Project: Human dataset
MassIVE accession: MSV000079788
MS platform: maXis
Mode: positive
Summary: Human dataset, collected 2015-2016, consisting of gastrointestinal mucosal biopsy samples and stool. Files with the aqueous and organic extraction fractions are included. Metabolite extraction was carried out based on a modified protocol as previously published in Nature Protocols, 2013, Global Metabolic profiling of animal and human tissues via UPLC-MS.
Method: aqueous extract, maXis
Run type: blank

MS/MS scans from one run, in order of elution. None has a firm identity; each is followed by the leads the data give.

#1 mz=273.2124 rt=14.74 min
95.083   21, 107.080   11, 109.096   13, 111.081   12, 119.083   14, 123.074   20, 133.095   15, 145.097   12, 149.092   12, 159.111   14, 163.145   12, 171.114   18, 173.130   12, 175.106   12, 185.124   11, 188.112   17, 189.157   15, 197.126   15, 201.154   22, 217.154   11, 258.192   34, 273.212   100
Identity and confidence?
Small ions: 107.080 C3H11N2O2+.

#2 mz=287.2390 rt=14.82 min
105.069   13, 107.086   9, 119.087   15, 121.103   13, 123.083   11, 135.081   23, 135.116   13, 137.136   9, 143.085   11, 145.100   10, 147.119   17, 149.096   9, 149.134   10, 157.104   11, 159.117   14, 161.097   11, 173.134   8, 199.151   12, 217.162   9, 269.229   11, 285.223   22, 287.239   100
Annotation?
Losses from the precursor: H2O to 269.229. Small ions: 159.117 C12H15+, 143.085 C11H11+, 107.086 C8H11+.

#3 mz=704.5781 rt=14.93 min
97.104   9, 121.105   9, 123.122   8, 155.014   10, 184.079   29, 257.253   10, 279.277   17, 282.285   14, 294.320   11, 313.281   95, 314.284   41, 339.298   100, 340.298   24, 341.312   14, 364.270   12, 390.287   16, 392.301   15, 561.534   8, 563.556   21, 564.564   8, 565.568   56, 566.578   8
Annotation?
Losses from the precursor: C2H8NO4P to 563.556.
